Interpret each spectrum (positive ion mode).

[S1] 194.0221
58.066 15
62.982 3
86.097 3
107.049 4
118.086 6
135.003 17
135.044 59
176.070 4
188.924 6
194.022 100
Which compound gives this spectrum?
Formula: undetermined. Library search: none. RT = 0.4 min

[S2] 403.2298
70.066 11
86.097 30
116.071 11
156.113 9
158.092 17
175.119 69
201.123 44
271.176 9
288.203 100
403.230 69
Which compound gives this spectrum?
Tentatively Asp-Ile-Arg, CCC(C)C(NC(=O)C(N)CC(=O)O)C(=O)NC(CCCN=C(N)N)C(=O)O or a related isomer (C16H30N6O6, [M+H]+). Likely class: Polypeptides. Estimated probability 0.52. RT = 0.4 min.
Ranked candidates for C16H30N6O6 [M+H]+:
- aspartylleucylarginine, CC(C)CC(NC(=O)C(N)CC(=O)O)C(=O)NC(CCCN=C(N)N)C(=O)O (0.18)
- Asp-Ile-Arg, CCC(C)C(NC(=O)C(N)CC(=O)O)C(=O)NC(CCCN=C(N)N)C(=O)O (0.08)
- something else (0.74)
Peak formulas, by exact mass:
- 70.066 C4H8N+
- 86.097 C5H12N+
- 116.071 C5H10NO2+
- 156.113 C7H14N3O+
- 158.092 C6H12N3O2+
- 175.119 C6H15N4O2+
- 201.123 C9H17N2O3+
- 271.176 C12H23N4O3+
- 288.203 C12H26N5O3+
- 403.230 precursor

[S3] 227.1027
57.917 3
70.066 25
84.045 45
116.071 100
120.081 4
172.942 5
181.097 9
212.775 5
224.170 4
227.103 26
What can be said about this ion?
Tentatively PyroGlu-Pro, O=C1CCC(C(=O)N2CCCC2C(=O)O)N1 or a related isomer (C10H14N2O4, [M+H]+). Likely class: Carboxylic acids and derivatives. Estimated probability 0.57. RT = 0.5 min.
Ranked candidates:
- PyroGlu-Pro, O=C1CCC(C(=O)N2CCCC2C(=O)O)N1 as [M+H]+ (0.57)
- Glu-Pro, NC(CCC(=O)O)C(=O)N1CCCC1C(=O)O as [M+H-H2O]+ (0.06)
- something else (0.37)
Peak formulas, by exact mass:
- 70.066 C4H8N+
- 84.045 C4H6NO+
- 116.071 C5H10NO2+
- 120.081 C8H10N+
- 181.097 C9H13N2O2+
- 227.103 precursor

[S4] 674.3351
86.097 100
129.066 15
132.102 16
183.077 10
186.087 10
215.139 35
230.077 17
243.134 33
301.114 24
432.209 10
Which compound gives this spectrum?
Fragments with one fitting formula: 132.102 C6H14NO2+, 129.066 C5H9N2O2+, 86.097 C5H12N+. Possible markers: 86.097 (leucine or isoleucine immonium). Formula: undetermined. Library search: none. RT = 2.4 min

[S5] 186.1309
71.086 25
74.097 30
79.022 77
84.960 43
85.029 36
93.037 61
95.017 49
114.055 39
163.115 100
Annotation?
Fragments with one fitting formula: 71.086 C5H11+. Formula: undetermined. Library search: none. RT = 3.9 min

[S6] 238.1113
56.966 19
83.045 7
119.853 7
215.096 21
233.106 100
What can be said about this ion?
Probably not a sample metabolite as such: calcium adduct ion, CaC11H20NO2+. Estimated probability 0.51. RT = 5.4 min

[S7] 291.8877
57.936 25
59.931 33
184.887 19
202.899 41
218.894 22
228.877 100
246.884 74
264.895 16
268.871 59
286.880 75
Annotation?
Reads as inorganic or metal-containing ion. Estimated probability 0.80. RT = 11.9 min

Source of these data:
Organism or sample type: Rattus norvegicus
Acquired on: Q Exactive
Run details: extract: methanol-water methanol-water (4:1); time: time point 4; material: blood plasma; sleep: ad libitum; method: C18 reverse phase, positive mode, Q Exactive; treatment: control diet; latitude and longitude as deposited: 42.06 N, 87.67 W; strain: Sprague Dawley
Data set: ONR Primary - Stool and Plasma
